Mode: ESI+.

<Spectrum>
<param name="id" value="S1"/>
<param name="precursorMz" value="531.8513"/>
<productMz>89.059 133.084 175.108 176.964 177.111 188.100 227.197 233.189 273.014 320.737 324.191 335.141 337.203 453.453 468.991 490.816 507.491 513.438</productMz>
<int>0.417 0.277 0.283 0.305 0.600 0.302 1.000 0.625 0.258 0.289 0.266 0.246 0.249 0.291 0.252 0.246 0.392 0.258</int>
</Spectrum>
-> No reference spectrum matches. Formula: undetermined. Low-mass fragments fit 89.059 C4H9O2+. Retention 6.5 min.

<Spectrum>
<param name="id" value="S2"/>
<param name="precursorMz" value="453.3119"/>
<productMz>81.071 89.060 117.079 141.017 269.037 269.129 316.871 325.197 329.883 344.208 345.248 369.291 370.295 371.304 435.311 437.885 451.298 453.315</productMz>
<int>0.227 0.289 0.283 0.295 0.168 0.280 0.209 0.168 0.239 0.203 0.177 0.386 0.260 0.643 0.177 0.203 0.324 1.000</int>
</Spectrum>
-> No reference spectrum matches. Formula: undetermined. Low-mass fragments fit 89.060 C4H9O2+, 81.071 C6H9+. Retention 7.0 min.

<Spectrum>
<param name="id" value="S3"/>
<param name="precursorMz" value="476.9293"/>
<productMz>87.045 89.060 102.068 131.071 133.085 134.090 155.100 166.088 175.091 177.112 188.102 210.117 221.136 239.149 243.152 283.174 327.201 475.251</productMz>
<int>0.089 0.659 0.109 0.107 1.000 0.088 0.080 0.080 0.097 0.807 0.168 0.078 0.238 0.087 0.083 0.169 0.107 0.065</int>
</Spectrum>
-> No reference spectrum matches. Formula: undetermined. Low-mass fragments fit 89.060 C4H9O2+, 87.045 C4H7O2+. Retention 3.7 min.

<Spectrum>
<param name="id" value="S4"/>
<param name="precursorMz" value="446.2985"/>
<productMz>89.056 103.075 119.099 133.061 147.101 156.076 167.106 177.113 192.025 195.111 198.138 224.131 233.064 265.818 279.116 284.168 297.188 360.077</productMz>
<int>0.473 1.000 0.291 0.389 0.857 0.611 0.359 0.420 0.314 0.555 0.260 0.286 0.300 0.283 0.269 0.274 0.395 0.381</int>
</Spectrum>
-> Best ion formula, uncertain: C19H44NO10+. Retention 4.4 min.

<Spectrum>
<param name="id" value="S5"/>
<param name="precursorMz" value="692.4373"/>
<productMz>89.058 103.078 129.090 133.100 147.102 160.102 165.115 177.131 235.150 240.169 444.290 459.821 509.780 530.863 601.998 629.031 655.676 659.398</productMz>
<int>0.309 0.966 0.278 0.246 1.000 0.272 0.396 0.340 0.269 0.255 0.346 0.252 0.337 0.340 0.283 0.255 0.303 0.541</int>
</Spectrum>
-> Best ion formula, uncertain: C38H62NO10+. Estimated probability 0.55. Retention 5.4 min.
Peaks:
  235.150 C18H19+
  147.102 C7H15O3+
  133.100 C10H13+
  129.090 C7H13O2+

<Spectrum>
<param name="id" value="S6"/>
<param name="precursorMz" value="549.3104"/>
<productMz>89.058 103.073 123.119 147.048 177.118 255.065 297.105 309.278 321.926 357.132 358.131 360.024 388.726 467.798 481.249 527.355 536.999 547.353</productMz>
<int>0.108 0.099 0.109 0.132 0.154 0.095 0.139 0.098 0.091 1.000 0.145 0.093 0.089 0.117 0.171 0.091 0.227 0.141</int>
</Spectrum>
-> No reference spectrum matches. Formula: undetermined. Precursor loses C5H8 to 481.249. Low-mass fragments fit 89.058 C4H9O2+. Retention 7.4 min.

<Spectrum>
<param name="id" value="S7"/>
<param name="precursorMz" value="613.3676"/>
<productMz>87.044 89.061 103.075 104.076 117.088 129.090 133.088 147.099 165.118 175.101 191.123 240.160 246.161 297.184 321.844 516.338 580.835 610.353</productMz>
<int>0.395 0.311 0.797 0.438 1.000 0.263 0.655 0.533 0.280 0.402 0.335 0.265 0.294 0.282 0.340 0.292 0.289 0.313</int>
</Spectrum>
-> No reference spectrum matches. Formula: undetermined. Low-mass fragments fit 89.061 C4H9O2+, 87.044 C4H7O2+. Retention 4.5 min.

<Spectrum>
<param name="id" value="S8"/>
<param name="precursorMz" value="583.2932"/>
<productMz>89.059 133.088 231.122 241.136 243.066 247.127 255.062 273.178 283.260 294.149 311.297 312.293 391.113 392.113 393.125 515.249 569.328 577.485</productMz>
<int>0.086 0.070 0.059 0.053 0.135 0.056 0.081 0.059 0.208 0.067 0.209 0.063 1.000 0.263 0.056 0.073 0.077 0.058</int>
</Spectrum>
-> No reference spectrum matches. Formula: undetermined. Low-mass fragments fit 89.059 C4H9O2+. Retention 7.0 min.

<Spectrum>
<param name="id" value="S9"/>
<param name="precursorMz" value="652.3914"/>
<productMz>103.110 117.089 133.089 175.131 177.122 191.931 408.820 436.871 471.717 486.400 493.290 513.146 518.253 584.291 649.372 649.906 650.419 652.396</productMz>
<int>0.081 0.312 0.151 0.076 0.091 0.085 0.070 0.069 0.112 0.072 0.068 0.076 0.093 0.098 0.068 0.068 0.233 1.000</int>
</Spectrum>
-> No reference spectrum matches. Formula: undetermined. Low-mass fragments fit 103.110 C6H15O+. Retention 5.3 min.

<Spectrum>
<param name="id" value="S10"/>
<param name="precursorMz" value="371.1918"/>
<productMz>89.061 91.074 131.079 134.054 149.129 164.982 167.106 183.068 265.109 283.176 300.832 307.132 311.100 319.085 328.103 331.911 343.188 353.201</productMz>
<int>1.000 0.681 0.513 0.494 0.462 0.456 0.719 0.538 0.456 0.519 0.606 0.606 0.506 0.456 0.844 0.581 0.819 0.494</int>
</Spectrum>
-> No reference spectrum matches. Formula: undetermined. Low-mass fragments fit 91.074 C4H11O2+, 89.061 C4H9O2+. Retention 3.1 min.

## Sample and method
Source: Homo sapiens
Mass spectrometer: maXis
Study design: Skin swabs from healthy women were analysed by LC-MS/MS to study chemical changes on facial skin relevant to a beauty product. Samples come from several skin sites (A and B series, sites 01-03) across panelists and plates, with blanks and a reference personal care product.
Extract: ethanol-water 1:1
Material: facial skin swab
Method: C18 reverse phase, ESI positive, maXis
Clinical group: healthy
Dataset: Shiseido skin samples
